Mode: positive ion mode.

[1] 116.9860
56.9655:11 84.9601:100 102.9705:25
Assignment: Reads as inorganic or metal-containing ion. It comes off at 1025 s.

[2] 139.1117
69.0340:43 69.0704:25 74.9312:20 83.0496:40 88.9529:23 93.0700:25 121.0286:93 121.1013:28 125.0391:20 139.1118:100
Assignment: Composition C9H15O+; not identified further. It comes off at 1025 s.
Annotated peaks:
- 139.1118 precursor
- 121.1013 C9H13+ (H2O lost)
- 93.0700 C7H9+ (C2H6O lost)
- 83.0496 C5H7O+ (C4H8 lost)
- 69.0704 C5H9+ (C4H6O lost)
- 69.0340 C4H5O+ (C5H10 lost)

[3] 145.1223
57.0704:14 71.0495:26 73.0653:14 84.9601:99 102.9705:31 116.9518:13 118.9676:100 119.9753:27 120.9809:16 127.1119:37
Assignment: C8H17O2+; most likely C8H16O2 as [M+H]+. No structure assigned. Some main peaks are unassigned, so the spectrum may be mixed. It comes off at 1021 s.

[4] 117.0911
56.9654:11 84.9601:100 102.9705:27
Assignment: Ion formula probably C6H13O2+. Some main peaks are unassigned, so the spectrum may be mixed. It comes off at 1020 s.

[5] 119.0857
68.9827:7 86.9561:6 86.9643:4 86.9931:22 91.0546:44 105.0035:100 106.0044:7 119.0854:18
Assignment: Mass differences fit C2H4 to 91.0546. Fragments with one fitting formula: 91.0546 C7H7+. Possible markers: 91.0546 (benzyl or tropylium). It comes off at 1021 s.

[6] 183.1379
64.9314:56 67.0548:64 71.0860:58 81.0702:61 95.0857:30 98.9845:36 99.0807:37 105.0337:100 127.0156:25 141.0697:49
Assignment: Composition C11H19O2+; not identified further. It comes off at 1018 s.

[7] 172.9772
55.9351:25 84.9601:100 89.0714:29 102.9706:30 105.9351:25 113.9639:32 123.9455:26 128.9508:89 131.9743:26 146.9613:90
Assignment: Reads as inorganic or metal-containing ion. It comes off at 1026 s.

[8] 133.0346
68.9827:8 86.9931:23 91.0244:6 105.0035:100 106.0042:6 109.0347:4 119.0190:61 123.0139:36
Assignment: Probably not a sample metabolite as such: magnesium adduct ion, MgC3H9O4+. It comes off at 1019 s.

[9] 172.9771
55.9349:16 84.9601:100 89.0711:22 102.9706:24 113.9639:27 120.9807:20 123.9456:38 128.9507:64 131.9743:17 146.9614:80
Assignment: Reads as inorganic or metal-containing ion. It comes off at 1019 s.

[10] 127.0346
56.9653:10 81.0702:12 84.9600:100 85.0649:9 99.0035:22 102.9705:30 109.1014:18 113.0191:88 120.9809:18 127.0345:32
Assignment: Mass differences fit C2H4 to 99.0035. It comes off at 1021 s.

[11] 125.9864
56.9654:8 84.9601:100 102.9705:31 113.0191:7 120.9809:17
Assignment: Probably not a sample metabolite as such: calcium adduct ion, CaC3H4NO2+. It comes off at 1026 s.

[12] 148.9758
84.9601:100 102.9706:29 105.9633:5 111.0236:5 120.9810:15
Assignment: Mass differences fit CO to 120.9810, CH2O2 to 102.9706, CH2O2 + H2O to 84.9601. It comes off at 1021 s.

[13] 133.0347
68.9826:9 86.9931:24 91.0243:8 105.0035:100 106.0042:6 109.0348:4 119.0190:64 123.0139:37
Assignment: Probably not a sample metabolite as such: magnesium adduct ion, MgC3H9O4+. It comes off at 1026 s.

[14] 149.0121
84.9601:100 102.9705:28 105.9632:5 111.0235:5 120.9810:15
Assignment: Probably not a sample metabolite as such: calcium adduct ion, CaC3H9O4+. It comes off at 1027 s.

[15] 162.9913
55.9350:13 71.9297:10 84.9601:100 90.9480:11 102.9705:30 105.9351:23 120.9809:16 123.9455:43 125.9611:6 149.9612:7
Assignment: Reads as inorganic or metal-containing ion. It comes off at 1019 s.

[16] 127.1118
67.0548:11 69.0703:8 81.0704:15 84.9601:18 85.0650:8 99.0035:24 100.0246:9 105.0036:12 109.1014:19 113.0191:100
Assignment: C8H15O+; most likely C8H14O as [M+H]+. No structure assigned. Some main peaks are unassigned, so the spectrum may be mixed. It comes off at 1021 s.

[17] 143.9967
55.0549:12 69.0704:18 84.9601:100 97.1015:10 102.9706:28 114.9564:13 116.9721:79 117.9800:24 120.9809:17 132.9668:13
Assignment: Reads as inorganic or metal-containing ion. It comes off at 1023 s.

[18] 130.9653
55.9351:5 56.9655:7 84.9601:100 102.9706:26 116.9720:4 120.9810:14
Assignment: Reads as inorganic or metal-containing ion. It comes off at 1026 s.

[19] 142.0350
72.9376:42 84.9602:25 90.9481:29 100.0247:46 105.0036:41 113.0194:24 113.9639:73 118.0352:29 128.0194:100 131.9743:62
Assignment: Mass differences fit C2H2O to 100.0247. It comes off at 1023 s.

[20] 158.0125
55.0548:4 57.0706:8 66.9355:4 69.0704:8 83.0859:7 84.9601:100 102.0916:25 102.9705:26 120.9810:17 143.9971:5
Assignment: Probably not a sample metabolite as such: calcium adduct ion, CaC4H8NO3+. It comes off at 1025 s.

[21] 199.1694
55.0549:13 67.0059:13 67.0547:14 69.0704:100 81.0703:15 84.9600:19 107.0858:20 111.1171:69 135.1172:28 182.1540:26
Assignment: A weak lead: FA 10:1 ethyl ester, C12H22O2, [M+H]+. It comes off at 1025 s.
Annotated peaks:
- 135.1172 C10H15+ (C2H8O2 lost)
- 111.1171 C8H15+ (C4H8O2 lost)
- 107.0858 C8H11+ (C4H12O2 lost)
- 81.0703 C6H9+ (C6H14O2 lost)
- 69.0704 C5H9+ (C7H14O2 lost)
- 67.0547 C5H7+ (C7H16O2 lost)
- 55.0549 C4H7+ (C8H16O2 lost)

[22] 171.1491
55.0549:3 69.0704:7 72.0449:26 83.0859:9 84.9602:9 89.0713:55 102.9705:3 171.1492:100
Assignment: [M+H]+ of C9H18N2O; best candidate, uncertain: 3-Cyclohexyl-1,1-dimethylurea, CN(C)C(=O)NC1CCCCC1. It comes off at 1025 s.
Annotated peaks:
- 171.1492 precursor
- 89.0713 C3H9N2O+ (C6H10 lost)
- 83.0859 C6H11+ (C3H8N2O lost)
- 72.0449 C3H6NO+ (C6H13N lost)
- 69.0704 C5H9+ (C4H10N2O lost)
- 55.0549 C4H7+ (C5H12N2O lost)
Chance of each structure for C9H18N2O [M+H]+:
- 3-Cyclohexyl-1,1-dimethylurea, CN(C)C(=O)NC1CCCCC1: 62%
- something else: 38%

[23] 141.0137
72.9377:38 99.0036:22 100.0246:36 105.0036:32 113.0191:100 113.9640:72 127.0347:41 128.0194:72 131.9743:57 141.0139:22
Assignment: Reads as inorganic or metal-containing ion. This scan alone may not settle the call. It comes off at 1020 s.

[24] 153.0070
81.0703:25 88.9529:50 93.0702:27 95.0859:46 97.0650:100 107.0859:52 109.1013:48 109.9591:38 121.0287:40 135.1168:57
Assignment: No annotation. It comes off at 1020 s.

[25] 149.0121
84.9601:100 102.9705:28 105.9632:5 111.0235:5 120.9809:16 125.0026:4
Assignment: Probably not a sample metabolite as such: calcium adduct ion, CaC3H9O4+. It comes off at 1019 s.

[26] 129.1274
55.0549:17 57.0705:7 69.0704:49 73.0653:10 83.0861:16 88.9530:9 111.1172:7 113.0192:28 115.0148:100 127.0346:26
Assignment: C8H17O+; most likely C8H16O as [M+H]+. No structure assigned. Some main peaks are unassigned, so the spectrum may be mixed. It comes off at 1027 s.

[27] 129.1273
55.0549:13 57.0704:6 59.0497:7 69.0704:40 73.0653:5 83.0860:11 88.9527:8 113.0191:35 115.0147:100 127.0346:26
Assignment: C8H17O+; most likely C8H16O as [M+H]+. No structure assigned. Some main peaks are unassigned, so the spectrum may be mixed. It comes off at 1019 s.

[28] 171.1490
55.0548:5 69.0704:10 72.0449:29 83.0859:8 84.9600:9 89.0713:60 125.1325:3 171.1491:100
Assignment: [M+H]+ of C9H18N2O; best candidate, uncertain: 3-Cyclohexyl-1,1-dimethylurea, CN(C)C(=O)NC1CCCCC1. It comes off at 1018 s.
Annotated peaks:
- 171.1491 precursor
- 89.0713 C3H9N2O+ (C6H10 lost)
- 83.0859 C6H11+ (C3H8N2O lost)
- 72.0449 C3H6NO+ (C6H13N lost)
- 69.0704 C5H9+ (C4H10N2O lost)
- 55.0548 C4H7+ (C5H12N2O lost)
Chance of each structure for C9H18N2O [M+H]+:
- 3-Cyclohexyl-1,1-dimethylurea, CN(C)C(=O)NC1CCCCC1: 62%
- something else: 38%

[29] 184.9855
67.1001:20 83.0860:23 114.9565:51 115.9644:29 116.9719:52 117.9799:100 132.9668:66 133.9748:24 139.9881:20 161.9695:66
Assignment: Reads as inorganic or metal-containing ion. It comes off at 1025 s.

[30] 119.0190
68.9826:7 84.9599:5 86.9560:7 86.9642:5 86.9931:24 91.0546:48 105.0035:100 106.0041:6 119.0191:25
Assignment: Probably not a sample metabolite as such: magnesium adduct ion, MgC2H7O4+. It comes off at 1018 s.

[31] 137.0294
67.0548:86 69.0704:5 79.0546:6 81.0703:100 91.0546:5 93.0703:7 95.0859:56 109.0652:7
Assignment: Fragments with one fitting formula: 91.0546 C7H7+. It comes off at 1020 s.

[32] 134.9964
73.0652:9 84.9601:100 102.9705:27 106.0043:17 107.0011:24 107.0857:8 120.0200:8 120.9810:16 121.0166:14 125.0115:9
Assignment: Reads as metal adduct ion. It comes off at 1023 s.

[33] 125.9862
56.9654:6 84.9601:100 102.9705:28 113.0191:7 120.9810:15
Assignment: Probably not a sample metabolite as such: calcium adduct ion, CaC3H4NO2+. It comes off at 1020 s.

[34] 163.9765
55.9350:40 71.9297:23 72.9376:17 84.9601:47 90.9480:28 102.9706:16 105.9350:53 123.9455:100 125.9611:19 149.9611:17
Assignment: Reads as inorganic or metal-containing ion. It comes off at 1020 s.

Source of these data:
Sample origin: Pavona decussata
Instrument: ThermoTM Q-ExactiveTM mass spectrometer
Preparation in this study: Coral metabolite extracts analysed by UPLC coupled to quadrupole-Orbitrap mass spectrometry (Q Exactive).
Material: coral
Title: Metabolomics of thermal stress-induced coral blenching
